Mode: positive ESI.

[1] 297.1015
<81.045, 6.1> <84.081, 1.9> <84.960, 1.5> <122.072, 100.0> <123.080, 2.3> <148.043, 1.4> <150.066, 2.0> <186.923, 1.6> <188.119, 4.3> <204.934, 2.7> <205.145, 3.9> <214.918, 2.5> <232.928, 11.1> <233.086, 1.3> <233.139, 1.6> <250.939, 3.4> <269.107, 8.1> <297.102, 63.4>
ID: Candidate ion formulas, none certain: C12H17N4O3S+, score 0.78. Top candidate: [M+H]+ of C12H16N4O3S. Under C12H17N4O3S+: fragments: 269.107 C11H17N4O2S+, 188.119 C11H14N3+, 122.072 C6H8N3+, 81.045 C4H5N2+. Retention time: 1.0 min.

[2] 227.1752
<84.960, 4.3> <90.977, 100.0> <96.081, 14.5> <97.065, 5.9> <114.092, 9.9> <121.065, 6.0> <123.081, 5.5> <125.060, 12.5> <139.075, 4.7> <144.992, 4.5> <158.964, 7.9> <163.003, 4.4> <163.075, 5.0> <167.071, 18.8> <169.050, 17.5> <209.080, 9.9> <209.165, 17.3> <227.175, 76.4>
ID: Best ion formula, uncertain: C12H23N2O2+. Retention time: 2.5 min.

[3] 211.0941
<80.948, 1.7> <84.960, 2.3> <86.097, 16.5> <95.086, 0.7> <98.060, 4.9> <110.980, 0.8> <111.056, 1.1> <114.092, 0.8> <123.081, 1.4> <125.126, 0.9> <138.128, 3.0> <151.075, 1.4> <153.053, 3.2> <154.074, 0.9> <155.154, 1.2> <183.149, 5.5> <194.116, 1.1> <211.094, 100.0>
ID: Not annotated. Retention time: 2.0 min.

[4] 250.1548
<95.050, 1.1> <98.097, 4.7>(C6H12N+) <109.065, 2.8>(C7H9O+) <111.045, 1.6> <116.107, 3.1>(C6H14NO+) <122.060, 6.6>(C7H8NO+) <160.039, 26.0> <162.055, 1.8> <169.087, 3.2> <174.149, 1.2> <177.103, 1.9> <205.097, 59.6>(C11H13N2O2+ (loss of C2H7N)) <209.079, 2.8> <214.182, 2.7> <224.927, 2.4> <226.923, 3.4> <232.191, 7.7> <250.156, 100.0>(C13H20N3O2+ precursor)
ID: Best ion formula, uncertain: C13H20N3O2+. This ion alone may not settle the call. Retention time: 2.3 min.

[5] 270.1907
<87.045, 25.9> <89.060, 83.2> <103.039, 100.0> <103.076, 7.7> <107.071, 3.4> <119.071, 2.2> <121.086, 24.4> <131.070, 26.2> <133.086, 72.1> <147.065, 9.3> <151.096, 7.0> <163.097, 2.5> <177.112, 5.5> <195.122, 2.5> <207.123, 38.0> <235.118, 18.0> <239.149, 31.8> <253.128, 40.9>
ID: Neutral losses: CH5N to 239.149. Low-mass fragments fit 121.086 C5H13O3+. Retention time: 2.4 min.

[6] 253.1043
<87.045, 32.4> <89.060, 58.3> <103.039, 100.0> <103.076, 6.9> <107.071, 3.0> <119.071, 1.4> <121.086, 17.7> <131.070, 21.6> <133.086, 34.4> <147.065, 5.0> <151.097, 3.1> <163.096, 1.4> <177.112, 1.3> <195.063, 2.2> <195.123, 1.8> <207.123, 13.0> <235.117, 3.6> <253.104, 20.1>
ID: Candidate ion formulas, none certain: C11H18NaO5+, score 0.14. Low-mass fragments fit 133.086 C6H13O3+, 131.070 C6H11O3+, 121.086 C5H13O3+, 103.076 C5H11O2+, 103.039 C4H7O3+, 89.060 C4H9O2+, 87.045 C4H7O2+. Possible markers: 133.086 (polyethylene glycol unit), 89.060 (polyethylene glycol unit). Retention time: 2.3 min.

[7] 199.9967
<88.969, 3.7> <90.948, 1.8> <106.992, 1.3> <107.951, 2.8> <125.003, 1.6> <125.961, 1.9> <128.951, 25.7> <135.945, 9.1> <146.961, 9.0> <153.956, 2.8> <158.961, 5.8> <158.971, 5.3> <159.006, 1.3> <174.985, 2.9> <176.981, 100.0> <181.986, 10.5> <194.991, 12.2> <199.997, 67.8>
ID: Likely inorganic or metal-containing ion. Retention time: 0.5 min.

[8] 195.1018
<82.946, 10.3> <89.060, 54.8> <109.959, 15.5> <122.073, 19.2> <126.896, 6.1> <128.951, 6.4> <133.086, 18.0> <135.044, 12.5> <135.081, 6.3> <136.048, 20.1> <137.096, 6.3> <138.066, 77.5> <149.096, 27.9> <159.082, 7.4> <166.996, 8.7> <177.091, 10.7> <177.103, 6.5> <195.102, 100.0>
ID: The ion is C11H15O3+. Retention time: 0.7 min.

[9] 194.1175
<82.934, 1.6> <98.060, 1.3> <101.060, 2.9>(C5H9O2+ (loss of C6H7N)) <107.050, 4.4>(C7H7O+ (loss of C4H9NO)) <120.080, 1.2> <124.050, 2.1> <135.044, 50.2>(C8H7O2+ (loss of C3H9N)) <141.971, 2.3> <142.978, 1.7> <147.958, 1.3> <148.112, 7.8>(C10H14N+ (loss of CH2O2)) <153.027, 1.3> <166.087, 1.3> <166.124, 1.8> <170.973, 1.9> <171.037, 1.6> <176.107, 17.6>(C11H14NO+ (loss of H2O)) <194.118, 100.0>(C11H16NO2+ precursor)
ID: C11H16NO2+; most likely C11H15NO2 as [M+H]+. No structure assigned. Retention time: 2.3 min.
Structure candidates for C11H15NO2 [M+H]+, most likely first: 2-phenyl-2-(propylamino)acetic acid, CCCNC(C(=O)O)c1ccccc1 (13%); 2-phenyl-2-(trimethylazaniumyl)acetate, C[N+](C)(C)C(C(=O)[O-])c1ccccc1 (7%); something else (80%)

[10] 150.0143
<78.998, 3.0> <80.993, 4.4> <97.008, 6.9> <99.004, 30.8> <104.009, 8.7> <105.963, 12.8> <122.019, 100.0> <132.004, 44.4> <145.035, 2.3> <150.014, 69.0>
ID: Neutral losses: H2O to 132.004, CO to 122.019. Retention time: 0.6 min.

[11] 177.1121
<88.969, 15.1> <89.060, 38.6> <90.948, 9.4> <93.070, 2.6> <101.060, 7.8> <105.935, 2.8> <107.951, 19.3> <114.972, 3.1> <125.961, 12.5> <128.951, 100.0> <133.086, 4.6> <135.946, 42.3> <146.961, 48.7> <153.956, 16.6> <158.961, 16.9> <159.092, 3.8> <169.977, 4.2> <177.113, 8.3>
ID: C8H17O4+; most likely C8H16O4 as [M+H]+. No structure assigned. Much of the strong signal is not assigned to this ion. Retention time: 2.3 min.

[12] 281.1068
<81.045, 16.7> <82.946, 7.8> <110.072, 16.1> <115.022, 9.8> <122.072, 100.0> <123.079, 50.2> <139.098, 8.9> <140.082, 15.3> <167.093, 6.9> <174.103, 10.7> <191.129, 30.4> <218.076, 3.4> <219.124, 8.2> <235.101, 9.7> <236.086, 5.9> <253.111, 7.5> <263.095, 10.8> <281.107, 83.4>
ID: Candidate ion formulas, none certain: C12H17N4O2S+, score 0.89. Top candidate: [M+H]+ of C12H16N4O2S. Under C12H17N4O2S+: fragment formulas: 236.086 C11H14N3OS+, 235.101 C11H15N4S+, 219.124 C11H15N4O+, 191.129 C10H15N4+, 174.103 C10H12N3+, 167.093 C7H11N4O+, 140.082 C6H10N3O+, 139.098 C6H11N4+, 122.072 C6H8N3+, 115.022 C5H7OS+, 110.072 C5H8N3+, 81.045 C4H5N2+. Retention time: 0.9 min.

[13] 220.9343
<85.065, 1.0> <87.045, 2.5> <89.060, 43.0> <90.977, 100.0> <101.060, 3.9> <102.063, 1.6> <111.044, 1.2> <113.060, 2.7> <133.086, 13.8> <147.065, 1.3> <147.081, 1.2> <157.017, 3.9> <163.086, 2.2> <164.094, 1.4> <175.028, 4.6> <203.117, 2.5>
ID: Not annotated. Retention time: 2.4 min.

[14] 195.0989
<87.045, 3.3> <89.060, 100.0>(C4H9O2+) <107.086, 5.9>(C8H11+ (loss of CH5NaO3)) <109.065, 4.0>(C7H9O+ (loss of C2H7NaO2)) <110.072, 4.5> <133.086, 20.8>(C6H13O3+ (loss of C3H3Na)) <135.044, 3.3> <135.081, 5.5>(C9H11O+ (loss of H5NaO2)) <136.048, 9.7> <137.060, 4.9> <138.066, 56.0> <149.060, 5.2> <149.096, 3.5> <153.055, 4.9> <153.091, 3.9> <167.070, 4.2> <177.091, 4.2> <195.102, 29.0>(C9H16NaO3+ precursor)
ID: Best ion formula, uncertain: C9H16NaO3+. This spectrum alone may not be enough to confirm it. Retention time: 2.6 min.

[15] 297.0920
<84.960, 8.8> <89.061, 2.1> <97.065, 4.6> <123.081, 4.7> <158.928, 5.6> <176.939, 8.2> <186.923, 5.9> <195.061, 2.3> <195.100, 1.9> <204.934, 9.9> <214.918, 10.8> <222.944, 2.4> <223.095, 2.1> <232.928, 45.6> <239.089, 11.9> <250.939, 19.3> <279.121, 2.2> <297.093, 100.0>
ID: Low-mass fragments fit 97.065 C6H9O+. Retention time: 2.5 min.

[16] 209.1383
<84.960, 13.6> <85.964, 2.2> <87.045, 1.6> <89.060, 57.3>(C4H9O2+) <97.992, 1.8> <102.971, 2.0> <103.076, 100.0>(C5H11O2+ (*CCOCCOC)) <121.063, 4.5> <121.086, 2.6> <133.086, 20.3>(C6H13O3+ (loss of C3H8O2)) <143.997, 3.5> <145.001, 2.0> <147.092, 1.6> <147.102, 5.8>(C7H15O3+ (*CCOCCOCCOC)) <163.075, 1.7> <165.112, 1.6> <167.070, 1.5> <191.069, 2.6>
ID: Likely COCCOCCOCCOCCO (C9H20O5, [M+H]+). Class: Organooxygen compounds. Retention time: 2.7 min.
Structure candidates for C9H20O5 [M+H]+, most likely first: COCCOCCOCCOCCO (82%); something else (18%)

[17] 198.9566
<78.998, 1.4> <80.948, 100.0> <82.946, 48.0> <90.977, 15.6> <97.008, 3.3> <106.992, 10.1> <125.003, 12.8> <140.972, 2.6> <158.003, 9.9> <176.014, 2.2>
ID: Likely inorganic or metal-containing ion. Retention time: 0.6 min.

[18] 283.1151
<87.045, 1.5>(C4H7O2+) <89.060, 2.8>(C4H9O2+) <101.060, 1.1>(C5H9O2+) <163.074, 1.0> <177.090, 1.1>(C9H14NaO2+) <191.068, 2.0>(C9H12NaO3+ (loss of C3H8O3)) <192.076, 16.4> <193.085, 1.3>(C9H14NaO3+ (loss of C3H6O3)) <195.099, 1.9>(C9H16NaO3+ (loss of C3H4O3)) <209.079, 7.1>(C9H14NaO4+ (loss of C3H6O2)) <215.030, 1.0> <219.100, 2.2>(C11H16NaO3+ (loss of CH2O2 + H2O)) <225.073, 15.2>(C9H14NaO5+ (loss of C3H6O)) <232.928, 1.1> <251.090, 2.7>(C11H16NaO5+ (loss of CH4O)) <265.105, 25.9>(C12H18NaO5+ (loss of H2O)) <265.151, 1.0> <283.116, 100.0>(C12H20NaO6+ precursor)
ID: C12H20NaO6+; most likely C12H20O6 as [M+Na]+. No structure assigned. Retention time: 2.7 min.

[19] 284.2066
<87.045, 1.3> <89.060, 67.5>(C4H9O2+) <103.039, 1.0> <107.071, 1.4> <133.086, 58.4>(C6H13O3+) <151.097, 5.6>(C6H15O4+) <177.112, 8.8> <195.123, 4.7>(C8H19O5+ (loss of C4H11NO)) <239.149, 100.0>(C10H23O6+ (loss of C2H7N)) <284.208, 1.7>(C12H30NO6+ precursor)
ID: Tentatively 3,6,9,12,15-Pentaoxaheptadecan-1-ol, CCOCCOCCOCCOCCOCCO (C12H26O6, [M+NH4]+). Retention time: 2.2 min.
Structure candidates for C12H26O6 [M+NH4]+, most likely first: 3,6,9,12,15-Pentaoxaheptadecan-1-ol, CCOCCOCCOCCOCCOCCO (55%); something else (45%)

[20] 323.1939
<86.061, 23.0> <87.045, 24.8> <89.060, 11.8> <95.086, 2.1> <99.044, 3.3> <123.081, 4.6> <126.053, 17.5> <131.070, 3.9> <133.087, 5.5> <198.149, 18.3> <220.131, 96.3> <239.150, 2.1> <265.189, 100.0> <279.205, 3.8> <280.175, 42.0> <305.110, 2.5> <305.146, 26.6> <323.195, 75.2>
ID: Low-mass fragments fit 133.087 C6H13O3+, 89.060 C4H9O2+, 87.045 C4H7O2+, 86.061 C4H8NO+. Retention time: 2.6 min.

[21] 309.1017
<80.948, 87.5> <81.045, 6.1>(C4H5N2+) <82.946, 15.2> <110.072, 2.8> <122.072, 97.1>(C6H8N3+ (*Cc1cnc(C)nc1N)) <123.080, 34.8> <150.067, 5.4>(C7H8N3O+) <160.133, 12.6> <309.102, 100.0>(C13H17N4O3S+ precursor)
ID: Likely cycotiamine, CC(=C1CCOC(=O)S1)N(C=O)Cc1cnc(C)nc1N (C13H16N4O3S, [M+H]+). Retention time: 0.7 min.
Structure candidates for C13H16N4O3S [M+H]+, most likely first: cycotiamine, CC(=C1CCOC(=O)S1)N(C=O)Cc1cnc(C)nc1N (73%); something else (27%)

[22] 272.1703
<84.960, 1.6> <87.045, 100.0>(C4H7O2+) <131.070, 16.8>(C6H11O3+) <192.911, 1.8> <219.123, 19.0>(C10H19O5+ (loss of 2 H2O + NH3)) <237.133, 4.2>(C10H21O6+ (loss of H2O + NH3)) <248.900, 1.5>
ID: C10H26NO7+; most likely C10H22O7 as [M+NH4]+. No structure assigned. Retention time: 2.1 min.

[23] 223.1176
<77.941, 1.2> <89.060, 100.0>(C4H9O2+) <90.977, 2.3> <103.040, 5.4>(C4H7O3+) <107.071, 4.3>(C4H11O3+) <117.055, 2.2> <123.081, 1.9> <133.086, 33.2>(C6H13O3+ (loss of C3H6O3)) <151.096, 6.6>(C6H15O4+ (loss of C3H4O2)) <163.075, 2.0> <176.981, 10.1> <177.113, 4.3>(C8H17O4+ (loss of CH2O2)) <195.123, 21.1>(C8H19O5+ (loss of CO)) <199.998, 5.7> <200.204, 1.7> <205.135, 2.0>
ID: Tentatively 2-[2-[2-(2-hydroxyethoxy)ethoxy]ethoxy]ethyl formate, O=COCCOCCOCCOCCO (C9H18O6, [M+H]+). Retention time: 2.6 min.
Structure candidates for C9H18O6 [M+H]+, most likely first: 2-[2-[2-(2-hydroxyethoxy)ethoxy]ethoxy]ethyl formate, O=COCCOCCOCCOCCO (52%); something else (48%)

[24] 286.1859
<87.045, 100.0>(C4H7O2+) <89.060, 9.1>(C4H9O2+) <103.076, 1.8> <121.086, 2.7> <131.070, 18.8>(C6H11O3+) <133.086, 6.0>(C6H13O3+) <151.097, 3.1> <163.096, 2.4> <195.123, 3.0> <207.123, 3.9> <219.123, 18.2>(C10H19O5+ (loss of CH9NO2)) <237.133, 3.6>
ID: C11H28NO7+; most likely C11H24O7 as [M+NH4]+. No structure assigned. Retention time: 2.6 min.
Structure candidates for C11H24O7 [M+NH4]+, most likely first: COC(O)COCCOCCOCCOCCO (23%); something else (77%)

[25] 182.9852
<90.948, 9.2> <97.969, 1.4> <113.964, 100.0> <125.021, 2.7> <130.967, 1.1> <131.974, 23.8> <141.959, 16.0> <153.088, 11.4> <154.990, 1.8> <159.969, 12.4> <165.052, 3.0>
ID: Likely inorganic or metal-containing ion. Retention time: 1.5 min.

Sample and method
Acquired on: Q Exactive
Run type: blank
Title: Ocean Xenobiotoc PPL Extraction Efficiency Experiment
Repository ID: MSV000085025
